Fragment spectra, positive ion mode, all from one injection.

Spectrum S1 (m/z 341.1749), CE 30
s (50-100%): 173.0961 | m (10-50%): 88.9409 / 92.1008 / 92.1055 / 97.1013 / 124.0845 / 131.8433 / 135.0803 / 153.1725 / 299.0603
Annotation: [M+H]+ of C21H24O4, probably Bisphenol A diglycidyl ether, CC(C)(c1ccc(OCC2CO2)cc1)c1ccc(OCC2CO2)cc1. The spectrum may be mixed. Retention 4.1 min.
Ranked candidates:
0.81 Bisphenol A diglycidyl ether, CC(C)(c1ccc(OCC2CO2)cc1)c1ccc(OCC2CO2)cc1 as [M+H]+
0.03 Bisphenol A (2,3-dihydroxypropyl) glycidyl ether, CC(C)(c1ccc(OCC(O)CO)cc1)c1ccc(OCC2CO2)cc1 as [M+H-H2O]+
0.16 other
Peak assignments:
97.1013 C7H13+
135.0803 C9H11O+
173.0961 C12H13O+ (C9H12O3 lost)

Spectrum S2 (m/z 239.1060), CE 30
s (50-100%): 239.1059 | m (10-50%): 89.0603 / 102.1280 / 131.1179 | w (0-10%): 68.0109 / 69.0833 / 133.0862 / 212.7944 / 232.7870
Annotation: Ion formula probably C8H19N2O4S+. The call may need more than this one scan. The spectrum may be mixed. Retention 4.2 min.
Ranked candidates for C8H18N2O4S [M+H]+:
0.35 4-(2-Hydroxyethyl)-1-piperazineethanesulfonic acid, O=S(=O)(O)CCN1CCN(CCO)CC1
0.65 other
Peak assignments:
89.0603 C4H9O2+ (C4H10N2O2S lost)
102.1280 C6H16N+ (C2H3NO4S lost)
131.1179 C6H15N2O+ (C2H4O3S lost)
133.0862 C6H13O3+ (C2H6N2OS lost)
239.1059 C8H19N2O4S+ (precursor)

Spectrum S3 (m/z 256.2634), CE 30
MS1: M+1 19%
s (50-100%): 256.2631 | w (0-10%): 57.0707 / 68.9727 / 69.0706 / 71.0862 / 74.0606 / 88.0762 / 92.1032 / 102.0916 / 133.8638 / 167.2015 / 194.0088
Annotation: [M+H]+ of C16H33NO; a weak lead is Palmitamide, CCCCCCCCCCCCCCCC(N)=O or something close to it. Retention 4.2 min.
Ranked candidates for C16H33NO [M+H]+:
0.13 Palmitamide, CCCCCCCCCCCCCCCC(N)=O
0.87 other
Peak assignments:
57.0707 C4H9+ (C12H25NO lost)
69.0706 C5H9+ (C11H25NO lost)
71.0862 C5H11+ (C11H23NO lost)
74.0606 C3H8NO+ (C13H26 lost)
88.0762 C4H10NO+ (C12H24 lost)
102.0916 C5H12NO+ (C11H22 lost)
256.2631 C16H34NO+ (precursor)

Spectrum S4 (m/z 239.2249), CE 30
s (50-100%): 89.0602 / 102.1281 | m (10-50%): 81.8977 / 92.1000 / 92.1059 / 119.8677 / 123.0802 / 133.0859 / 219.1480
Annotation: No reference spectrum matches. No confident formula. Low-mass fragments fit 102.1281 C6H16N+. The spectrum may be mixed. Retention 4.0 min.

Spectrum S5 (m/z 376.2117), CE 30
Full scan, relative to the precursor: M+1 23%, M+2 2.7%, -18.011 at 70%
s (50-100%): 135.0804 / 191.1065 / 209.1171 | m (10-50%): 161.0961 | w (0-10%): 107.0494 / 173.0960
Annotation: [M+NH4]+ of C21H26O5, probably Bisphenol A (2,3-dihydroxypropyl) glycidyl ether, CC(C)(c1ccc(OCC(O)CO)cc1)c1ccc(OCC2CO2)cc1. Retention 4.1 min.
Ranked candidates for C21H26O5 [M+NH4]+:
0.88 Bisphenol A (2,3-dihydroxypropyl) glycidyl ether, CC(C)(c1ccc(OCC(O)CO)cc1)c1ccc(OCC2CO2)cc1
0.12 other
Peak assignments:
135.0804 C9H11O+
161.0961 C11H13O+
173.0960 C12H13O+
191.1065 C12H15O2+ from *C(C)(C)c1ccc(OCC2CO2)cc1
209.1171 C12H17O3+ from *C(C)(C)c1ccc(OCC(O)CO)cc1

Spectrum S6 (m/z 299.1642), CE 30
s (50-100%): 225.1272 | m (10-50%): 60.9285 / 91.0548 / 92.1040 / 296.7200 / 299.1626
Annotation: Ion formula probably C19H23O3+. May be an in-source fragment. The spectrum may be mixed. Retention 4.4 min.
Peak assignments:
91.0548 C7H7+
225.1272 C16H17O+ (C3H6O2 lost)
299.1626 C19H23O3+ (precursor)

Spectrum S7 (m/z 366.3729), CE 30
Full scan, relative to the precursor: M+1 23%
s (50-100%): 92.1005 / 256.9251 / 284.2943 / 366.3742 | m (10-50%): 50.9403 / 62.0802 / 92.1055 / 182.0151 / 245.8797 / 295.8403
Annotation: Ion formula probably C24H48NO+. Much of the strong signal is not assigned to this ion. Retention 4.2 min.

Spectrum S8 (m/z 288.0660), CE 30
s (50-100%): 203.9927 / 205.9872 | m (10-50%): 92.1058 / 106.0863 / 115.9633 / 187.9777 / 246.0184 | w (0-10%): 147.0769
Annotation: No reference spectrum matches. No confident formula. Low-mass fragments fit 147.0769 C5H11N2O3+, 106.0863 C4H12NO2+. The spectrum may be mixed. Retention 4.3 min.

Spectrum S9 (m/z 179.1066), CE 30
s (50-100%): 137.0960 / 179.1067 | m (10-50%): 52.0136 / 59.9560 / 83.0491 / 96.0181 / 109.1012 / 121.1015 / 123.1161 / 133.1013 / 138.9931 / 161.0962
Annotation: C11H15O2+; most likely C11H14O2 as [M+H]+. No structure assigned. The spectrum may be mixed. Retention 4.1 min.
Peak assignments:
83.0491 C5H7O+ (C6H8O lost)
109.1012 C8H13+ (C3H2O2 lost)
121.1015 C9H13+ (C2H2O2 lost)
133.1013 C10H13+ (CH2O2 lost)
137.0960 C9H13O+ (C2H2O lost)
161.0962 C11H13O+ (H2O lost)
179.1067 C11H15O2+ (precursor)

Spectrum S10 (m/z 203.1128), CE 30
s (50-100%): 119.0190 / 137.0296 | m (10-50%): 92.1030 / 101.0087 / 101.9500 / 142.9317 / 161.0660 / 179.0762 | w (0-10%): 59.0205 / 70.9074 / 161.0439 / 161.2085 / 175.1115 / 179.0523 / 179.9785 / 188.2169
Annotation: Reads as magnesium adduct ion (MgC8H19O4+). The spectrum may be mixed. Retention 4.3 min.

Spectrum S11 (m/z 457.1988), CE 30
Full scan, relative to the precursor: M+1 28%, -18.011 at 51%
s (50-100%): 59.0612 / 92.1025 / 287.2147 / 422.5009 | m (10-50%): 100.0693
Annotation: Ion formula C24H34KO6+; adduct and structure open. This ion alone may not settle the call. Much of the strong signal is not assigned to this ion. Retention 4.3 min.

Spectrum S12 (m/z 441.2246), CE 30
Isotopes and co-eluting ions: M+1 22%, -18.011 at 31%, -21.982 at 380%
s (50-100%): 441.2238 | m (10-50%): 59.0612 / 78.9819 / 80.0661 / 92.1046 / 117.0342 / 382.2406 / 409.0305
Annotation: Ion formula C24H34NaO6+; adduct and structure open. This ion alone may not settle the call. Much of the strong signal is not assigned to this ion. Retention 4.0 min.

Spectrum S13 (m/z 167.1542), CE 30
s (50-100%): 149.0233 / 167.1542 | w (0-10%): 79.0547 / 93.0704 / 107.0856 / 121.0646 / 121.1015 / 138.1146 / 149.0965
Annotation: Ion formula probably C10H19N2+. The call may need more than this one scan. The spectrum may be mixed. Retention 4.0 min.

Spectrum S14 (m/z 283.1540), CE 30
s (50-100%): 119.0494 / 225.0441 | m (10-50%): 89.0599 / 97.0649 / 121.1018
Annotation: Ion formula probably C15H23O5+. The spectrum may be mixed. Retention 4.3 min.
Peak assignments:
89.0599 C4H9O2+ (C11H14O3 lost)
97.0649 C6H9O+ (C9H14O4 lost)
119.0494 C8H7O+ (C7H16O4 lost)
121.1018 C9H13+ (C6H10O5 lost)

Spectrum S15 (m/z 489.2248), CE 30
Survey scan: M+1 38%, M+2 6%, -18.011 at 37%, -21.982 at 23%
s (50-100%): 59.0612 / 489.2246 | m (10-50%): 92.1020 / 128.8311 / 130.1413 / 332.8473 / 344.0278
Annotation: Ion formula C28H34NaO6+; adduct and structure open. This ion alone may not settle the call. Much of the strong signal is not assigned to this ion. Retention 4.4 min.

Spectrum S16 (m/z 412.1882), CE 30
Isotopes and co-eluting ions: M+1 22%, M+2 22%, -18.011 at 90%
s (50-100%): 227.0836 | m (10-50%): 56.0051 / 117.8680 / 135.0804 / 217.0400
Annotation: Likely CC(C)(c1ccc(OCC(O)CO)cc1)c1ccc(OCC(O)CCl)cc1 or a close isomer (C21H27ClO5, [M+NH4]+). Retention 4.2 min.
Ranked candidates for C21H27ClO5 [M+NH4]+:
0.41 CC(C)(c1ccc(OCC(O)CO)cc1)c1ccc(OCC(O)CCl)cc1
0.59 other
Peak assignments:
135.0804 C9H11O+
227.0836 C12H16ClO2+ (C9H15NO3 lost)

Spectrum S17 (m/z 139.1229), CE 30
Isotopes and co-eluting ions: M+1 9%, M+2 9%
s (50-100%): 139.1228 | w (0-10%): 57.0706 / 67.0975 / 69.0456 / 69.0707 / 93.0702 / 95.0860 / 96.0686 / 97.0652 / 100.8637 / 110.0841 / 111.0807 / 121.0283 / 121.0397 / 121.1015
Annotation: C8H15N2+; most likely C8H14N2 as [M+H]+. No structure assigned. Retention 4.1 min.

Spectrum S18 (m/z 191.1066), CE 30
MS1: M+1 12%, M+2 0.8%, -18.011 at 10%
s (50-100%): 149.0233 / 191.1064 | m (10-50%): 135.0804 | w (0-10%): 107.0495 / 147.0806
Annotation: Ion formula C12H15O2+; adduct and structure open. This ion alone may not settle the call. Much of the strong signal is not assigned to this ion. Retention 4.0 min.

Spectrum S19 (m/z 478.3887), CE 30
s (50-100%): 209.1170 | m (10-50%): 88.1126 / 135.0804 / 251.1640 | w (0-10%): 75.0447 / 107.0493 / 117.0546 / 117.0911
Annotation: Ion formula probably C29H52NO4+. The spectrum may be mixed. Retention 4.0 min.
Peak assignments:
75.0447 C3H7O2+
88.1126 C5H14N+
117.0546 C5H9O3+
117.0911 C6H13O2+
135.0804 C9H11O+
209.1170 C12H17O3+
251.1640 C15H23O3+

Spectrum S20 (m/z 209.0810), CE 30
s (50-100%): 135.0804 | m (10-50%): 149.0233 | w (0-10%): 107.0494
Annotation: C11H13O4+; most likely C11H12O4 as [M+H]+. No structure assigned. The spectrum may be mixed. Retention 4.1 min.
Peak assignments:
107.0494 C7H7O+ (C4H6O3 lost)
135.0804 C9H11O+ (C2H2O3 lost)
149.0233 C8H5O3+ (C3H8O lost)

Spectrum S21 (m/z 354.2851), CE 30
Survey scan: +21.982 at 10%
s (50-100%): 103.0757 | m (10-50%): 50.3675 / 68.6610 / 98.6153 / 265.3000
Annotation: Ion formula probably C17H40NO6+. A better scan would help confirm this. Retention 4.0 min.
Peak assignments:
103.0757 C5H11O2+

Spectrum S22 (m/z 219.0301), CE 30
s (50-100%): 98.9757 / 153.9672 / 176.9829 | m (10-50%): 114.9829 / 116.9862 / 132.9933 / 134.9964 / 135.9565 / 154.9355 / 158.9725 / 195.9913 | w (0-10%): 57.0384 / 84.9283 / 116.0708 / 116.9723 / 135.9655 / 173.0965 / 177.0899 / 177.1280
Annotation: Reads as inorganic or metal-containing ion. The spectrum may be mixed. Retention 4.4 min.

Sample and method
Organism: Homo sapiens
Mass spectrometer: Thermo Q Exactive Orbitrap
Material: cultured CD34+-derived reticulocytes
Method: lipidomics, positive mode
Extract: MeOH:MeCN:H2O (5:3:2)
Dataset: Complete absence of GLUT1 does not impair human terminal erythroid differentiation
